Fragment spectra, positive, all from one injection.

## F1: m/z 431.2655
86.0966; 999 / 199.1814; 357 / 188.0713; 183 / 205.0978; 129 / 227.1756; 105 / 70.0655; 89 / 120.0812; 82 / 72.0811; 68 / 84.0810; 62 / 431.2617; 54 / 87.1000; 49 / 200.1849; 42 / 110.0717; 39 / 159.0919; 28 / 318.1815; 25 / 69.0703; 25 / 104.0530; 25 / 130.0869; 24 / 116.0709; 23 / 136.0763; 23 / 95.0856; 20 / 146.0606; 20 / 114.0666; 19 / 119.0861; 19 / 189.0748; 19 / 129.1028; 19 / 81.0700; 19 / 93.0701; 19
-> Likely formula C23H34N4O4 ([M+H]+, ion C23H35N4O4+). Class: Polypeptides. Confidence 0.98. Elutes at 2.8 min.
Structure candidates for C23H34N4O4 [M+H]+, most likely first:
  CC(C)CC(N)C(=O)NC(CC(C)C)C(=O)NC(Cc1c[nH]c2ccccc12)C(=O)O: 17%
  CCC(C)C(N)C(=O)NC(CC(C)C)C(=O)NC(Cc1c[nH]c2ccccc12)C(=O)O: 12%
  CCC(C)C(NC(=O)C(N)CC(C)C)C(=O)NC(Cc1c[nH]c2ccccc12)C(=O)O: 10%
  CCC(C)C(N)C(=O)NC(C(=O)NC(Cc1c[nH]c2ccccc12)C(=O)O)C(C)CC: 8%
  none of these: 53%
Peak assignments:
  431.2617: precursor
  227.1756: C12H23N2O2+
  205.0978: C11H13N2O2+
  199.1814: C11H23N2O+
  188.0713: C11H10NO2+
  120.0812: C8H10N+
  86.0966: C5H12N+
  84.0810: C5H10N+
  72.0811: C4H10N+
  70.0655: C4H8N+

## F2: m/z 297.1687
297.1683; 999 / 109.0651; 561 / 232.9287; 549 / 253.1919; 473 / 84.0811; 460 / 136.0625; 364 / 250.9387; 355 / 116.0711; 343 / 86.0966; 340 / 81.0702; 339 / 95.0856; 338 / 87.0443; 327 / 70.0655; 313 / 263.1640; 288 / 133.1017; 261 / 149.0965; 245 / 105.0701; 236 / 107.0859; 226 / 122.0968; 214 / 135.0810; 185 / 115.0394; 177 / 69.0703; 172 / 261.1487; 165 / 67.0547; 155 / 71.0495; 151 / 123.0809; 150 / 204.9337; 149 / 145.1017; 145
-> Losses from the precursor: 2 H2O to 261.1487. By mass alone: 149.0965 C10H13O+, 145.1017 C11H13+, 135.0810 C9H11O+, 133.1017 C10H13+, 123.0809 C8H11O+, 122.0968 C8H12N+, 116.0711 C5H10NO2+, 115.0394 C5H7O3+, 109.0651 C7H9O+, 107.0859 C8H11+, 105.0701 C8H9+, 95.0856 C7H11+, 87.0443 C4H7O2+, 86.0966 C5H12N+, 84.0811 C5H10N+, 81.0702 C6H9+, 71.0495 C4H7O+, 70.0655 C4H8N+, 69.0703 C5H9+, 67.0547 C5H7+. Possible markers: 86.0966 (leucine or isoleucine immonium), 84.0811 (lysine or pipecolate immonium), 70.0655 (proline immonium). Elutes at 2.8 min.

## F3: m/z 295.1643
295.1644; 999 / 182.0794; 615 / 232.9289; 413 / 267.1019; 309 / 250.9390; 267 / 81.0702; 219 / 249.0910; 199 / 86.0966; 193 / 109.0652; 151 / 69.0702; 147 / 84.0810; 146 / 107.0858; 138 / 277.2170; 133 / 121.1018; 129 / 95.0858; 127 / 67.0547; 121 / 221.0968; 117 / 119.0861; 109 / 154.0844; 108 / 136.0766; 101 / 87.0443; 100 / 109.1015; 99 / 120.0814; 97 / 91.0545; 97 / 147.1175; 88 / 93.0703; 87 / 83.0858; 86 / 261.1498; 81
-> Tentative composition C13H24N2NaO4+. This ion alone may not settle the call. Confidence 0.67. Elutes at 2.9 min.
Peak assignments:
  295.1644: precursor
  182.0794: C7H13NNaO3+
  154.0844: C6H13NNaO2+
  147.1175: C11H15+
  136.0766: C8H10NO+
  121.1018: C9H13+
  120.0814: C8H10N+
  119.0861: C9H11+
  109.1015: C8H13+
  109.0652: C7H9O+
  107.0858: C8H11+
  95.0858: C7H11+
  93.0703: C7H9+
  91.0545: C7H7+
  87.0443: C4H7O2+
  86.0966: C5H12N+
  84.0810: C5H10N+
  83.0858: C6H11+
  81.0702: C6H9+
  69.0702: C5H9+
  67.0547: C5H7+

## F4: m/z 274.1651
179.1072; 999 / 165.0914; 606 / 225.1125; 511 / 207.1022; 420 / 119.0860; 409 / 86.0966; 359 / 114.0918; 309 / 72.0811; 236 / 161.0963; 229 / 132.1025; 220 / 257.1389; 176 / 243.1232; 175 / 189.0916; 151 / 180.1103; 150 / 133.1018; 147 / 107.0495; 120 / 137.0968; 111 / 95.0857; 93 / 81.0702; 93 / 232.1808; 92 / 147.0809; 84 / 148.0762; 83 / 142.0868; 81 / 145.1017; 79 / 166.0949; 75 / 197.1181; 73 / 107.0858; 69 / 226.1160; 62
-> Tentative composition C13H24NO5+. This spectrum alone may not be enough to confirm it. Confidence 0.60. Elutes at 2.9 min.
Peak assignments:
  257.1389: C13H21O5+
  243.1232: C12H19O5+
  225.1125: C12H17O4+
  207.1022: C12H15O3+
  197.1181: C11H17O3+
  189.0916: C12H13O2+
  179.1072: C11H15O2+
  165.0914: C10H13O2+
  161.0963: C11H13O+
  148.0762: C9H10NO+
  147.0809: C10H11O+
  145.1017: C11H13+
  142.0868: C7H12NO2+
  137.0968: C9H13O+
  133.1018: C10H13+
  132.1025: C6H14NO2+
  119.0860: C9H11+
  114.0918: C6H12NO+
  107.0858: C8H11+
  107.0495: C7H7O+
  95.0857: C7H11+
  86.0966: C5H12N+
  81.0702: C6H9+
  72.0811: C4H10N+

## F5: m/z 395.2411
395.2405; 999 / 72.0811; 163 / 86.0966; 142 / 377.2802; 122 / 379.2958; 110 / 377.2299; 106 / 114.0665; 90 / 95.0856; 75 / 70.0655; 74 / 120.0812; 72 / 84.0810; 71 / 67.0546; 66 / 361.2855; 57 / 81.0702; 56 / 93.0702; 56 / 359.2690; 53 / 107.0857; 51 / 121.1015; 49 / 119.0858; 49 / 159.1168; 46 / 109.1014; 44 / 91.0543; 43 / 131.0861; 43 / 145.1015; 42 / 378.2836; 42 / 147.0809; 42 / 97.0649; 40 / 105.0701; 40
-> Losses from the precursor: H2O to 377.2299. By mass alone: 159.1168 C12H15+, 145.1015 C11H13+, 131.0861 C10H11+, 121.1015 C9H13+, 120.0812 C8H10N+, 119.0858 C9H11+, 114.0665 C4H8N3O+, 109.1014 C8H13+, 107.0857 C8H11+, 105.0701 C8H9+, 97.0649 C6H9O+, 95.0856 C7H11+, 93.0702 C7H9+, 91.0543 C7H7+, 86.0966 C5H12N+, 84.0810 C5H10N+, 81.0702 C6H9+, 72.0811 C4H10N+, 70.0655 C4H8N+, 67.0546 C5H7+. Possible markers: 120.0812 (phenylalanine immonium), 91.0543 (benzyl or tropylium), 86.0966 (leucine or isoleucine immonium). Elutes at 3.0 min.

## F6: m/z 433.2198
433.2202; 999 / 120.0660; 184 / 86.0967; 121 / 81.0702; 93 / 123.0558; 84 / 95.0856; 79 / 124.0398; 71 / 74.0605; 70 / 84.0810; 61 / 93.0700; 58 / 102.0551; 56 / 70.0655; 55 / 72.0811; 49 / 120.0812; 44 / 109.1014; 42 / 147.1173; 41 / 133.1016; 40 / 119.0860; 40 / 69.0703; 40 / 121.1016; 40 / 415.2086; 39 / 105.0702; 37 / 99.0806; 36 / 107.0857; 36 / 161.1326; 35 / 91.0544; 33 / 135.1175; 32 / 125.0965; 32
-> Losses from the precursor: H2O to 415.2086. By mass alone: 161.1326 C12H17+, 147.1173 C11H15+, 135.1175 C10H15+, 133.1016 C10H13+, 125.0965 C8H13O+, 124.0398 C6H6NO2+, 123.0558 C6H7N2O+, 121.1016 C9H13+, 120.0812 C8H10N+, 120.0660 C4H10NO3+, 119.0860 C9H11+, 109.1014 C8H13+, 107.0857 C8H11+, 105.0702 C8H9+, 102.0551 C4H8NO2+, 99.0806 C6H11O+, 95.0856 C7H11+, 93.0700 C7H9+, 91.0544 C7H7+, 86.0967 C5H12N+, 84.0810 C5H10N+, 81.0702 C6H9+, 74.0605 C3H8NO+, 72.0811 C4H10N+, 70.0655 C4H8N+, 69.0703 C5H9+. Possible markers: 120.0812 (phenylalanine immonium), 91.0544 (benzyl or tropylium), 86.0967 (leucine or isoleucine immonium). Candidate ion formulas, none certain: C19H33N2O9+ (100% of fragment height); C20H29N6O5+ (100% of fragment height). Elutes at 3.3 min.

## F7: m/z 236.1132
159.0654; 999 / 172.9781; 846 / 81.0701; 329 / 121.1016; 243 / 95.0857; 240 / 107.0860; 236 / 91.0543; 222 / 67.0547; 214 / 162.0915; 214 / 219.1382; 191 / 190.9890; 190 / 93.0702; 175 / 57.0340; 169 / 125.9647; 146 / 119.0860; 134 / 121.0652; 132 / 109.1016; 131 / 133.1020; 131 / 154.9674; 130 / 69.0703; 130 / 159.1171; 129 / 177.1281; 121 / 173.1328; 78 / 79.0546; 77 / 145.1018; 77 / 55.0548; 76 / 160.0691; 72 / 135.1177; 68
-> Tentative composition C9H18NO6+. This scan alone may not settle the call. Confidence 0.83. Elutes at 3.3 min.
Structure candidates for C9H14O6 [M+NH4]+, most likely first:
  triacetin, CC(=O)OCC(COC(C)=O)OC(C)=O: 20%
  none of these: 80%
Peak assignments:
  159.0654: C7H11O4+
  121.0652: C8H9O+
  109.1016: C8H13+
  107.0860: C8H11+
  95.0857: C7H11+
  93.0702: C7H9+
  91.0543: C7H7+
  81.0701: C6H9+
  79.0546: C6H7+
  69.0703: C5H9+
  67.0547: C5H7+
  57.0340: C3H5O+
  55.0548: C4H7+

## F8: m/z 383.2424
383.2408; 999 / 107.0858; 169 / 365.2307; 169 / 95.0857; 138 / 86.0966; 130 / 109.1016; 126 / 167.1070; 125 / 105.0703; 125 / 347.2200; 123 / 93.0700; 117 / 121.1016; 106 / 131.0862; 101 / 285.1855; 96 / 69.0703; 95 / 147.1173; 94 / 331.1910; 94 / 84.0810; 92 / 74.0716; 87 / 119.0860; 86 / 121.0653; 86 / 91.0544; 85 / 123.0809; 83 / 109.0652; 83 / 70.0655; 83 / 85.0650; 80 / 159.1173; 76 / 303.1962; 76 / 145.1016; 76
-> By mass alone: 159.1173 C12H15+, 147.1173 C11H15+, 145.1016 C11H13+, 131.0862 C10H11+, 123.0809 C8H11O+, 121.1016 C9H13+, 121.0653 C8H9O+, 119.0860 C9H11+, 109.1016 C8H13+, 109.0652 C7H9O+, 107.0858 C8H11+, 105.0703 C8H9+, 95.0857 C7H11+, 93.0700 C7H9+, 91.0544 C7H7+, 86.0966 C5H12N+, 85.0650 C5H9O+, 84.0810 C5H10N+, 74.0716 C2H8N3+, 70.0655 C4H8N+, 69.0703 C5H9+. Possible markers: 91.0544 (benzyl or tropylium), 86.0966 (leucine or isoleucine immonium), 84.0810 (lysine or pipecolate immonium). Candidate ion formulas, none certain: C20H32N4NaO2+ (100% of fragment height). Elutes at 3.3 min.

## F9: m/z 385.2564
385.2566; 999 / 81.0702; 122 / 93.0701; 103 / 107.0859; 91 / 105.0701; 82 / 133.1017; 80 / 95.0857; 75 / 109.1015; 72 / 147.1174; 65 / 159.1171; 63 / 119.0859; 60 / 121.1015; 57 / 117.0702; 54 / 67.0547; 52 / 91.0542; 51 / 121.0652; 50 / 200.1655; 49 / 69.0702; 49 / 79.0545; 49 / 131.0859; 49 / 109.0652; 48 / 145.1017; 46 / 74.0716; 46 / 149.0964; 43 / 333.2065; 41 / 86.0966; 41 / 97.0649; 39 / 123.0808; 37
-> By mass alone: 159.1171 C12H15+, 149.0964 C10H13O+, 147.1174 C11H15+, 145.1017 C11H13+, 133.1017 C10H13+, 131.0859 C10H11+, 123.0808 C8H11O+, 121.1015 C9H13+, 121.0652 C8H9O+, 119.0859 C9H11+, 117.0702 C9H9+, 109.1015 C8H13+, 109.0652 C7H9O+, 107.0859 C8H11+, 105.0701 C8H9+, 97.0649 C6H9O+, 95.0857 C7H11+, 93.0701 C7H9+, 91.0542 C7H7+, 86.0966 C5H12N+, 81.0702 C6H9+, 79.0545 C6H7+, 74.0716 C2H8N3+, 69.0702 C5H9+, 67.0547 C5H7+. Possible markers: 91.0542 (benzyl or tropylium), 86.0966 (leucine or isoleucine immonium). Candidate ion formulas, none certain: C17H33N6O4+ (100% of fragment height). Elutes at 3.5 min.

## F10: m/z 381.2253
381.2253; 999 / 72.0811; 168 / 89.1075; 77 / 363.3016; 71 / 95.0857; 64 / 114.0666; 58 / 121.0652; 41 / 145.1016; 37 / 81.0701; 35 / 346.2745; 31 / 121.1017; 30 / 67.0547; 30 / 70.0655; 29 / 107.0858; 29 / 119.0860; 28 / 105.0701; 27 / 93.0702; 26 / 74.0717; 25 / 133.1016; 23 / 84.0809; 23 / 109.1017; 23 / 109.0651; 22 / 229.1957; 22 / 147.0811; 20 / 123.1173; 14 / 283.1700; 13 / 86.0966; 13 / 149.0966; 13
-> By mass alone: 149.0966 C10H13O+, 145.1016 C11H13+, 133.1016 C10H13+, 123.1173 C9H15+, 121.1017 C9H13+, 121.0652 C8H9O+, 119.0860 C9H11+, 114.0666 C4H8N3O+, 109.1017 C8H13+, 109.0651 C7H9O+, 107.0858 C8H11+, 105.0701 C8H9+, 95.0857 C7H11+, 93.0702 C7H9+, 89.1075 C4H13N2+, 86.0966 C5H12N+, 84.0809 C5H10N+, 81.0701 C6H9+, 74.0717 C2H8N3+, 72.0811 C4H10N+, 70.0655 C4H8N+, 67.0547 C5H7+. Possible markers: 70.0655 (proline immonium). Elutes at 3.5 min.

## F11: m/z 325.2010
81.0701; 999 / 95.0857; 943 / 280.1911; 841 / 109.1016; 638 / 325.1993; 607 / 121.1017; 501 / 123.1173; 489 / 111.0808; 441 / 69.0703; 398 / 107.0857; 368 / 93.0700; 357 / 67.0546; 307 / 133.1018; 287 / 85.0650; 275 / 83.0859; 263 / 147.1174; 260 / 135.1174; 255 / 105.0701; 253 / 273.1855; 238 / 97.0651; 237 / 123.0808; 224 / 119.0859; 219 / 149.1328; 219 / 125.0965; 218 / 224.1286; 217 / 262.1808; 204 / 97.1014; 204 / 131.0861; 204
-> By mass alone: 149.1328 C11H17+, 147.1174 C11H15+, 135.1174 C10H15+, 133.1018 C10H13+, 131.0861 C10H11+, 125.0965 C8H13O+, 123.1173 C9H15+, 123.0808 C8H11O+, 121.1017 C9H13+, 119.0859 C9H11+, 111.0808 C7H11O+, 109.1016 C8H13+, 107.0857 C8H11+, 105.0701 C8H9+, 97.1014 C7H13+, 97.0651 C6H9O+, 95.0857 C7H11+, 93.0700 C7H9+, 85.0650 C5H9O+, 83.0859 C6H11+, 81.0701 C6H9+, 69.0703 C5H9+, 67.0546 C5H7+. Elutes at 3.5 min.

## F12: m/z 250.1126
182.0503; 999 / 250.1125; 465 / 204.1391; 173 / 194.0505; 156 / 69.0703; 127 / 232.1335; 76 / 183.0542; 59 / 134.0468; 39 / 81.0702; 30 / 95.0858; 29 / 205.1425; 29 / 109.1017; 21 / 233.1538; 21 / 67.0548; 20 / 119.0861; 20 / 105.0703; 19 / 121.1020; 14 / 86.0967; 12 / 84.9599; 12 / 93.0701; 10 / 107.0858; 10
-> [M+H]+ of C11H15N5S; best candidate, uncertain: N-(3-methylbut-2-enyl)-2-methylsulfanyl-7H-purin-6-amine, CSc1nc(NCC=C(C)C)c2[nH]cnc2n1. Class: Imidazopyrimidines. Confidence 0.68. Elutes at 3.6 min.
Structure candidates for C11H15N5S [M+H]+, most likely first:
  N-(3-methylbut-2-enyl)-2-methylsulfanyl-7H-purin-6-amine, CSc1nc(NCC=C(C)C)c2[nH]cnc2n1: 68%
  none of these: 32%
Peak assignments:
  250.1125: precursor
  194.0505: C7H8N5S+
  182.0503: C6H8N5S+
  69.0703: C5H9+

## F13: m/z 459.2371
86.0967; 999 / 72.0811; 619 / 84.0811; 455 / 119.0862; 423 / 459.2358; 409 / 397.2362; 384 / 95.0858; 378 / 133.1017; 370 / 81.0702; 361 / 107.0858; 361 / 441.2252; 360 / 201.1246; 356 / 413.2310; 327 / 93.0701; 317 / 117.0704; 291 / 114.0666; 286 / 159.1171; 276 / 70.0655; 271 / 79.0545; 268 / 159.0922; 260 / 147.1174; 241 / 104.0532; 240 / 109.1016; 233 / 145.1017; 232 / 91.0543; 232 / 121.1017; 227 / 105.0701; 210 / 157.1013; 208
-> Losses from the precursor: CH2O2 to 413.2310. By mass alone: 159.1171 C12H15+, 159.0922 C10H11N2+, 157.1013 C12H13+, 147.1174 C11H15+, 145.1017 C11H13+, 133.1017 C10H13+, 121.1017 C9H13+, 119.0862 C9H11+, 117.0704 C9H9+, 114.0666 C4H8N3O+, 109.1016 C8H13+, 107.0858 C8H11+, 105.0701 C8H9+, 95.0858 C7H11+, 93.0701 C7H9+, 91.0543 C7H7+, 86.0967 C5H12N+, 84.0811 C5H10N+, 81.0702 C6H9+, 79.0545 C6H7+, 72.0811 C4H10N+, 70.0655 C4H8N+. Possible markers: 159.0922 (tryptophan immonium), 91.0543 (benzyl or tropylium), 86.0967 (leucine or isoleucine immonium). Candidate ion formulas, none certain: C25H32N4NaO3+ (100% of fragment height). Elutes at 3.6 min.

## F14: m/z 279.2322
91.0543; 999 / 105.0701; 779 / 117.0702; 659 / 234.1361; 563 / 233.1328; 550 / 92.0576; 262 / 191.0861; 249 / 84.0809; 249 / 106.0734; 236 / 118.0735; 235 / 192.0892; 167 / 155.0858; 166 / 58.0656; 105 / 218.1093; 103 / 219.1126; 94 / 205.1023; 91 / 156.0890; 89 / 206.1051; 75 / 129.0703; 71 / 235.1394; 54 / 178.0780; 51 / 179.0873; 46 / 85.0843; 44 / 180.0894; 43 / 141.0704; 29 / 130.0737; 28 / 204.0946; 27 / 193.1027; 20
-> By mass alone: 105.0701 C8H9+, 91.0543 C7H7+, 58.0656 C3H8N+. Possible markers: 91.0543 (benzyl or tropylium). Elutes at 3.7 min.

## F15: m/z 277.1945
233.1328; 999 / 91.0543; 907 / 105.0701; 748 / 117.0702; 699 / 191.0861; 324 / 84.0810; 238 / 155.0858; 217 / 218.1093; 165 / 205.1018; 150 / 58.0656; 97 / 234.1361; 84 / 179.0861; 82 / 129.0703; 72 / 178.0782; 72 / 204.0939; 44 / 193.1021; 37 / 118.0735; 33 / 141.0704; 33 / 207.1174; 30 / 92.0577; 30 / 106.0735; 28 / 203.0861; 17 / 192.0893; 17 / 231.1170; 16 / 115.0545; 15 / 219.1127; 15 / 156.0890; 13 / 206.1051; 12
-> Reads as calcium adduct ion (CaC15H29N2+). Confidence 0.51. Elutes at 3.8 min.

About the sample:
Species: Mus musculus
MS platform: Q-Exactive
Material: feces
Genotype: Apoe knockout
Study: ApoEKO IHC mousegut
